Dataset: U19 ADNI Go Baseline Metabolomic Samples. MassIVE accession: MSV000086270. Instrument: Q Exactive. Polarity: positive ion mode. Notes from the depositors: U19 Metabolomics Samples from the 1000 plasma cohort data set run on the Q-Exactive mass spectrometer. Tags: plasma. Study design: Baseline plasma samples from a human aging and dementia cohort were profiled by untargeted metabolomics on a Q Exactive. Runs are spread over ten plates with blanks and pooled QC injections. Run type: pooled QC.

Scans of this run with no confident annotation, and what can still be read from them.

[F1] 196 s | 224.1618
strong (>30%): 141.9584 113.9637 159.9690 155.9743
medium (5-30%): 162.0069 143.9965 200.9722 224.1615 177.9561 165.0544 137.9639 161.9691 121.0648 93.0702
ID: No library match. Formula: undetermined.

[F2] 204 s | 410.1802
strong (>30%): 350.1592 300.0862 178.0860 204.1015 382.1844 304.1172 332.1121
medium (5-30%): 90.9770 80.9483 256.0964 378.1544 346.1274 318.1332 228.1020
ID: Main product ions: 350.1592 C18H24NO6+, 204.1015 C12H14NO2+, 178.0860 C10H12NO2+. C20H28NO8+; most likely C20H27NO8 as [M+H]+. No structure assigned. Confidence 0.82.

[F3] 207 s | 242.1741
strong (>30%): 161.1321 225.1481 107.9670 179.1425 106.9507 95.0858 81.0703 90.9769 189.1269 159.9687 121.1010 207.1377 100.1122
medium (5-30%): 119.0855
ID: Tentative composition C13H24NO3+. This scan alone may not settle the call. Confidence 0.68.

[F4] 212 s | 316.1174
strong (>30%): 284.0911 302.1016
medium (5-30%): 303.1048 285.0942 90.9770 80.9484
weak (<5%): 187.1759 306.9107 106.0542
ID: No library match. Ranked ion formulas (unconfirmed): C17H18NO5+ (score 0.79, explains 44%). The first would be C17H17NO5 as [M+H]+. Neutral losses: CH4O to 284.0911.

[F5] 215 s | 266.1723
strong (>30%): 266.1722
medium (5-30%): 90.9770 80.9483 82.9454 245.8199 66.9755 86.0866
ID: Tentative composition C13H25NNaO3+. This ion alone may not settle the call.

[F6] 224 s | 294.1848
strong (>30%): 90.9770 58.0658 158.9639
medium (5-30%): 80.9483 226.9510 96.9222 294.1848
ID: Tentative composition C20H24NO+. This ion alone may not settle the call. Some main peaks are unassigned, so the spectrum may be mixed.

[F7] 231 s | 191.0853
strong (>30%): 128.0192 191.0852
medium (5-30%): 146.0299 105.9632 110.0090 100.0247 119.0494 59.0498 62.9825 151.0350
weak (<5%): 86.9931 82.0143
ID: Tentative composition C15H11+. May be an in-source fragment. Some main peaks are unassigned, so the spectrum may be mixed.

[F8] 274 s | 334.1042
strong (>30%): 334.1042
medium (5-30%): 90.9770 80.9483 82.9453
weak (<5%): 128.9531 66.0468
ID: The ion is C18H17NNaO4+. This ion alone may not settle the call.

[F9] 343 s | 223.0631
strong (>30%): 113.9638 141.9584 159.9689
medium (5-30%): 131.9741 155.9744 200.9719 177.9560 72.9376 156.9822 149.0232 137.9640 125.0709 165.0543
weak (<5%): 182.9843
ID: Likely inorganic or metal-containing ion. Confidence 0.80.

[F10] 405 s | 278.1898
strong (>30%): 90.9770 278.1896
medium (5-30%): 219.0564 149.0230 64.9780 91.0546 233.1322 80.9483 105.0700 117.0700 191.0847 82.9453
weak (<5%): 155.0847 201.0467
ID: Tentative composition C20H24N+. This spectrum alone may not be enough to confirm it. Some main peaks are unassigned, so the spectrum may be mixed.
